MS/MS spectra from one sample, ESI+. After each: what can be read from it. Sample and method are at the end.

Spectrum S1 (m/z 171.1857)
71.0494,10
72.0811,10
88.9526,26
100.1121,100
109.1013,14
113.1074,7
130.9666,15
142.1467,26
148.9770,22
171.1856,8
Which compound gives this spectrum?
Ion C10H23N2+, likely [M+H]+ of C10H22N2; structure open. Elutes at 2.6 min.
Fragment ions: 72.0811 = C4H10N+ loss of C6H13N; 100.1121 = C6H14N+ loss of C4H9N; 113.1074 = C6H13N2+ loss of C4H10; 171.1856 = precursor

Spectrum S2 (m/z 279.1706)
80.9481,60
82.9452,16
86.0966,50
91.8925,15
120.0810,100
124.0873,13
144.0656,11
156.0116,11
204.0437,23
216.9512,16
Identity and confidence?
[M+H]+ of C15H22N2O3; a weak lead is H-Leu-Phe-OH, CC(C)CC(N)C(=O)NC(Cc1ccccc1)C(=O)O or something close to it. Elutes at 2.6 min.

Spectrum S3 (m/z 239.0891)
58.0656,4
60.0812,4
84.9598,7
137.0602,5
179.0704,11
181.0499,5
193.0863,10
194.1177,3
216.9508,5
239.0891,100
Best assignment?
Ion formula C10H16NaO5+; adduct and structure open. Another ion of the same compound would help confirm this. Elutes at 2.7 min.

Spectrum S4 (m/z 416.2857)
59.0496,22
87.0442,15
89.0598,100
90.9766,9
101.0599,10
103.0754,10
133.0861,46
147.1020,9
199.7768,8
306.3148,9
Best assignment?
Ion formula probably C18H42NO9+. Likely class: Organooxygen compounds. Elutes at 2.7 min.
Candidates for C18H38O9 [M+NH4]+, with the chance of each: COCCOCCOCCOCCOCCOCCOCCOCCOC: 0.14; COCCOCCOCCOCCOCCOCCCOCCOCCO: 0.07; OCCOCCOCCOCCCOCCCOCCOCCOCCO: 0.04; COCCOCCOCCOCCOCCOCCOCCOCCCO: 0.04; COCCOCCOCCOCC(COCCOCCOCCOC)OC: 0.04; none of these: 0.67
Fragment ions: 59.0496 = C3H7O+; 87.0442 = C4H7O2+; 89.0598 = C4H9O2+; 101.0599 = C5H9O2+; 103.0754 = C5H11O2+; 133.0861 = C6H13O3+; 147.1020 = C7H15O3+

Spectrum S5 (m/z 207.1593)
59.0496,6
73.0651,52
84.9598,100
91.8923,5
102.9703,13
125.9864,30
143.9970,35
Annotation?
Ion C10H23O4+, likely [M+H]+ of C10H22O4; structure open. Some main peaks are unassigned, so the spectrum may be mixed. Elutes at 2.8 min.

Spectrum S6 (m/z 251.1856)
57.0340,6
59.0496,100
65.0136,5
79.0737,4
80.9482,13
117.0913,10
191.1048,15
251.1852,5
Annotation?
Tentatively Tetrapropylene glycol, CC(O)COC(C)COC(C)COC(C)CO (C12H26O5, [M+H]+). Likely class: Organooxygen compounds. Elutes at 2.8 min.
Candidates for C12H26O5 [M+H]+, with the chance of each: Tetrapropylene glycol, CC(O)COC(C)COC(C)COC(C)CO: 0.52; CC(O)COC(C)COCC(C)OCC(C)O: 0.05; 1-[2-[2-(2-hydroxypropoxy)propoxy]propoxy]propan-2-ol, CC(O)COCC(C)OCC(C)OCC(C)O: 0.05; CC(O)COCC(C)OC(C)COCC(C)O: 0.05; none of these: 0.33
Fragment ions: 57.0340 = C3H5O+ loss of C9H22O4; 59.0496 = C3H7O+ loss of C9H20O4; 117.0913 = C6H13O2+ loss of C6H14O3; 251.1852 = precursor

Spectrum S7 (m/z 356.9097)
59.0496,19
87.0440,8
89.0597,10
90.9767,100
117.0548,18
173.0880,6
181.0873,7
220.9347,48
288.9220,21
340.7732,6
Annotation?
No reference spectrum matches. No confident formula. By mass alone: 117.0548 C5H9O3+, 89.0597 C4H9O2+, 87.0440 C4H7O2+, 59.0496 C3H7O+. Elutes at 2.8 min.

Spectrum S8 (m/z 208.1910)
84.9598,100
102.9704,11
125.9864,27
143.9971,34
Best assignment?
Ion formula probably C10H26NO3+. This spectrum alone may not be enough to confirm it. Some main peaks are unassigned, so the spectrum may be mixed. Elutes at 2.9 min.

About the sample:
Species: Homo sapiens
Acquired on: Q Exactive
Material: serum
Dataset: U19 T1000 Serum Untargeted Metabolomics
